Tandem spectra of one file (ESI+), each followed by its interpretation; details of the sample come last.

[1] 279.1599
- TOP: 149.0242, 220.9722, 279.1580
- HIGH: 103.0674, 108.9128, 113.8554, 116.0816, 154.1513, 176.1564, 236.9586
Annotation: Ion formula probably C16H23O4+. A better scan would help confirm this. RT 128 s.

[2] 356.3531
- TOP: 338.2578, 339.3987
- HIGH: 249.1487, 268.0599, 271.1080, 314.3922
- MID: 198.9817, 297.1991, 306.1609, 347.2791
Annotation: Composition C22H46NO2+; not identified further. A better scan would help confirm this. Much of the strong signal is not assigned to this ion. RT 130 s.

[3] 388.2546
- TOP: 133.0861 [C6H13O3+]
- MID: 115.0558, 163.8315, 177.1131 [C8H17O4+], 258.1905, 265.0545, 283.2458, 371.2257
- LOW: 99.9158, 181.1650
Annotation: Ion formula probably C16H38NO9+. Another ion of the same compound would help confirm this. Estimated probability 0.83. RT 138 s.

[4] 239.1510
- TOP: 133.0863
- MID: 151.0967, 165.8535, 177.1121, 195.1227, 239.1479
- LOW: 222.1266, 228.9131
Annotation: Fragments with one fitting formula: 151.0967 C6H15O4+, 133.0863 C6H13O3+. Formula: undetermined. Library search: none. RT 141 s.

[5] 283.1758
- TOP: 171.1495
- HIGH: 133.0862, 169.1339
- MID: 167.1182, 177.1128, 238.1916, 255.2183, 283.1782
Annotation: Composition C12H27O7+; not identified further. Much of the strong signal is not assigned to this ion. RT 143 s.

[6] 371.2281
- TOP: 133.0863 [C6H13O3+]
- MID: 98.0315, 100.0136, 122.0270, 176.2211, 177.1124 [C8H17O4+], 206.0784, 274.8103, 284.0638, 324.0526
Annotation: Ion formula probably C16H35O9+. Estimated probability 0.63. RT 144 s.

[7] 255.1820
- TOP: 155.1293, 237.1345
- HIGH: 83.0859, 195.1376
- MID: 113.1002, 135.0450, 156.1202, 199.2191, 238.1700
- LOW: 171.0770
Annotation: Fragments with one fitting formula: 155.1293 C7H15N4+, 83.0859 C6H11+. Formula: undetermined. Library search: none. RT 146 s.

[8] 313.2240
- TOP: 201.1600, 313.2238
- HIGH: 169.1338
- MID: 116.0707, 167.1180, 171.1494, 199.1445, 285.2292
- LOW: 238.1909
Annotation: Tentative formulas, best first: C15H29N4O3+ (100% of fragment height). Top candidate: [M+H]+ of C15H28N4O3. Under C15H29N4O3+: fragments: 285.2292 C14H29N4O2+, 238.1909 C13H24N3O+, 201.1600 C10H21N2O2+, 199.1445 C10H19N2O2+, 171.1494 C9H19N2O+, 169.1338 C9H17N2O+, 167.1180 C9H15N2O+, 116.0707 C5H10NO2+. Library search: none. RT 146 s.

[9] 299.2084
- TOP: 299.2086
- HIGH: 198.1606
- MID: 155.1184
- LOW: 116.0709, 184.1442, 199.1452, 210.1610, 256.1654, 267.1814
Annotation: Tentative formulas, best first: C14H27N4O3+ (96% of fragment height). Top candidate: [M+H]+ of C14H26N4O3. Under C14H27N4O3+: fragment formulas: 267.1814 C13H23N4O2+, 256.1654 C12H22N3O3+, 210.1610 C11H20N3O+, 199.1452 C10H19N2O2+, 198.1606 C10H20N3O+, 184.1442 C9H18N3O+, 155.1184 C8H15N2O+, 116.0709 C5H10NO2+. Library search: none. RT 153 s.

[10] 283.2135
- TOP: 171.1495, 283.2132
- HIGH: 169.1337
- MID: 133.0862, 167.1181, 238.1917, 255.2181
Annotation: Precursor loses CO to 255.2181. Fragments with one fitting formula: 171.1495 C9H19N2O+, 169.1337 C9H17N2O+, 167.1181 C9H15N2O+. Tentative formulas, best first: C14H27N4O2+ (88% of fragment height). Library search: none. RT 154 s.

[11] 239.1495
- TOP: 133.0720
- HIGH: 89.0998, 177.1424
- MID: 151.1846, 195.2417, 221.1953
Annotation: Composition C10H23O6+; not identified further. A better scan would help confirm this. Much of the strong signal is not assigned to this ion. RT 155 s.

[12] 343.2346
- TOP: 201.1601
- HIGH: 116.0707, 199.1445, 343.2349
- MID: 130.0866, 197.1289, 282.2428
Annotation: Tentative formulas, best first: C16H31N4O4+ (87% of fragment height). Top candidate: [M+H]+ of C16H30N4O4. Under C16H31N4O4+: fragment formulas: 201.1601 C10H21N2O2+, 199.1445 C10H19N2O2+, 197.1289 C10H17N2O2+, 130.0866 C6H12NO2+, 116.0707 C5H10NO2+. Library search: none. RT 155 s.

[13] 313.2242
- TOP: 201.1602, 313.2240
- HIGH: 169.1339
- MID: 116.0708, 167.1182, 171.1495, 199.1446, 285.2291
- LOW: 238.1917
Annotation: Fragments with one fitting formula: 171.1495 C9H19N2O+, 169.1339 C9H17N2O+, 167.1182 C9H15N2O+, 116.0708 C5H10NO2+. Tentative formulas, best first: C15H29N4O3+ (100% of fragment height). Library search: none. RT 156 s.

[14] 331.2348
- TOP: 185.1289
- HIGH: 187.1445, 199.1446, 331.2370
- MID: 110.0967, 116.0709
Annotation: Fragments with one fitting formula: 116.0709 C5H10NO2+, 110.0967 C7H12N+. Tentative formulas, best first: C15H31N4O4+ (92% of fragment height). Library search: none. RT 161 s.

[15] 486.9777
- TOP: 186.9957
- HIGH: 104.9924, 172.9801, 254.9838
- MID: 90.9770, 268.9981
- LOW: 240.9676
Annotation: Reads as salt cluster ion (C10H12O10F3Na6+). Estimated probability 0.77. RT 163 s.

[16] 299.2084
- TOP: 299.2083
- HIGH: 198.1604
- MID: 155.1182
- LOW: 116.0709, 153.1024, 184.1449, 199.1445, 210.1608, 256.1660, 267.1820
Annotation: Tentative formulas, best first: C14H27N4O3+ (100% of fragment height). Top candidate: [M+H]+ of C14H26N4O3. Under C14H27N4O3+: main product ions: 267.1820 C13H23N4O2+, 256.1660 C12H22N3O3+, 210.1608 C11H20N3O+, 199.1445 C10H19N2O2+, 198.1604 C10H20N3O+, 184.1449 C9H18N3O+, 155.1182 C8H15N2O+, 153.1024 C8H13N2O+, 116.0709 C5H10NO2+. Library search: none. RT 164 s.

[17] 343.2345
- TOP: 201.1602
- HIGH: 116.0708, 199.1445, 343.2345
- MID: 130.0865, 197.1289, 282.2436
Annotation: Tentative formulas, best first: C16H31N4O4+ (85% of fragment height). Top candidate: [M+H]+ of C16H30N4O4. Under C16H31N4O4+: fragments: 201.1602 C10H21N2O2+, 199.1445 C10H19N2O2+, 197.1289 C10H17N2O2+, 130.0865 C6H12NO2+, 116.0708 C5H10NO2+. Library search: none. RT 165 s.

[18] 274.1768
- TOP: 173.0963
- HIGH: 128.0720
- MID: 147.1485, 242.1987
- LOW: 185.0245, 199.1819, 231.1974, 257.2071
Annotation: Ion formula probably C12H24N3O4+. A better scan would help confirm this. RT 166 s.

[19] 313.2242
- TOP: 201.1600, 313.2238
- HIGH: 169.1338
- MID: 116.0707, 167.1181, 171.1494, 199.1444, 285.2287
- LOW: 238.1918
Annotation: Fragments with one fitting formula: 171.1494 C9H19N2O+, 169.1338 C9H17N2O+, 167.1181 C9H15N2O+, 116.0707 C5H10NO2+. Tentative formulas, best first: C15H29N4O3+ (100% of fragment height). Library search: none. RT 167 s.

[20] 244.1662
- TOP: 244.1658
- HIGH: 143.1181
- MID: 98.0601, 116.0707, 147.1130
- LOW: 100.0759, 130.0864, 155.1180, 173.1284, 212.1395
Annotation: Tentative formulas, best first: C11H22N3O3+ (95% of fragment height). Top candidate: [M+H]+ of C11H21N3O3. Under C11H22N3O3+: fragment formulas: 212.1395 C10H18N3O2+, 173.1284 C8H17N2O2+, 155.1180 C8H15N2O+, 147.1130 C6H15N2O2+, 143.1181 C7H15N2O+, 130.0864 C6H12NO2+, 116.0707 C5H10NO2+, 100.0759 C5H10NO+, 98.0601 C5H8NO+. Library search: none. RT 167 s.

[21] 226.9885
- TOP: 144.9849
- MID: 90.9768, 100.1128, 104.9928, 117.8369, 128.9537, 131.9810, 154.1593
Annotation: Likely inorganic or metal-containing ion. Estimated probability 0.80. RT 168 s.

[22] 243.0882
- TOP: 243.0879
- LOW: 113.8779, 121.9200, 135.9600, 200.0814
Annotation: Ion formula probably C12H11N4O2+. RT 170 s.

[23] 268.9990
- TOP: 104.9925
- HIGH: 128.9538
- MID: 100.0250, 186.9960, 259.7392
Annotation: Reads as salt cluster ion (C6H9O6Na4+). Estimated probability 0.97. RT 171 s.

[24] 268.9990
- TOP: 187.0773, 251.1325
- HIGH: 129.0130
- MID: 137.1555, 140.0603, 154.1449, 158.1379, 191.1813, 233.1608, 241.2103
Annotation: Reads as salt cluster ion (C6H9O6Na4+). A better scan would help confirm this. Estimated probability 0.95. RT 171 s.

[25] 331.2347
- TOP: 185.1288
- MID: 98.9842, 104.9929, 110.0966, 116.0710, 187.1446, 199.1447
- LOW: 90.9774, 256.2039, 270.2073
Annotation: Fragments with one fitting formula: 116.0710 C5H10NO2+, 110.0966 C7H12N+. Tentative formulas, best first: C15H31N4O4+ (66% of fragment height). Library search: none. RT 172 s.

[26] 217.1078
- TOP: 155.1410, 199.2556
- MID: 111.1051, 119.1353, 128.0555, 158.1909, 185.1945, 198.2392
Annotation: Ion formula probably C10H17O5+. A better scan would help confirm this. Much of the strong signal is not assigned to this ion. RT 174 s.

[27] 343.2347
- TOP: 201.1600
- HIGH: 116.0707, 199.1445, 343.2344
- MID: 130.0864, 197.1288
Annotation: Fragments with one fitting formula: 130.0864 C6H12NO2+, 116.0707 C5H10NO2+. Tentative formulas, best first: C16H31N4O4+ (96% of fragment height). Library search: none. RT 175 s.

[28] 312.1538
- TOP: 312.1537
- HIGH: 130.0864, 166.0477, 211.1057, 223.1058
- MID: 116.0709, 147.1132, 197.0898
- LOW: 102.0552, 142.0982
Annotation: Fragments with one fitting formula: 147.1132 C6H15N2O2+, 130.0864 C6H12NO2+, 116.0709 C5H10NO2+, 102.0552 C4H8NO2+. Formula: undetermined. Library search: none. RT 177 s.

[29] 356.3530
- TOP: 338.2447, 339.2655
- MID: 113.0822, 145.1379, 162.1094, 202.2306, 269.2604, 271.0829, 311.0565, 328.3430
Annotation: Ion formula probably C22H46NO2+. Much of the strong signal is not assigned to this ion. RT 179 s.

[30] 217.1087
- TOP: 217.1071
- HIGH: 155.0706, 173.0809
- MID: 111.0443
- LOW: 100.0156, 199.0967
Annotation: Fragments with one fitting formula: 155.0706 C8H11O3+, 111.0443 C6H7O2+. Formula: undetermined. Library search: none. RT 182 s.

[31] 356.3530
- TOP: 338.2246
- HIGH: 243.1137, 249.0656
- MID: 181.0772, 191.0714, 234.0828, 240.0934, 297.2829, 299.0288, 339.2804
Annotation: Ion formula probably C22H46NO2+. Much of the strong signal is not assigned to this ion. RT 189 s.

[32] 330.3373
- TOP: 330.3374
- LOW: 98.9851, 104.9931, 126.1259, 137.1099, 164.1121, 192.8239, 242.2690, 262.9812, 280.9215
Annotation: Ion formula probably C20H44NO2+. A better scan would help confirm this. RT 189 s.

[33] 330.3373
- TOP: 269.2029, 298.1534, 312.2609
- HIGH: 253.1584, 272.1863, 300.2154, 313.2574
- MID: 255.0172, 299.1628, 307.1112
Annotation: Ion formula probably C20H44NO2+. Much of the strong signal is not assigned to this ion. RT 189 s.

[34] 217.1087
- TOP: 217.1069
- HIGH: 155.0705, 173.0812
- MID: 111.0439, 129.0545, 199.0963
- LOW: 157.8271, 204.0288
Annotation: Fragments with one fitting formula: 173.0812 C8H13O4+, 155.0705 C8H11O3+, 129.0545 C6H9O3+. Formula: undetermined. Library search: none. RT 194 s.

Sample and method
Organism: Homo sapiens
MS platform: LTQ Orbitrap Velos
Preparation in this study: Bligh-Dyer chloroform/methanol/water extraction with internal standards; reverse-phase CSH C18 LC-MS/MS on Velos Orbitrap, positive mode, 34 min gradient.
Time: 48 h
Treatment: empty vector control (PLVX)
Strain: HEK293T
Material: cells
Data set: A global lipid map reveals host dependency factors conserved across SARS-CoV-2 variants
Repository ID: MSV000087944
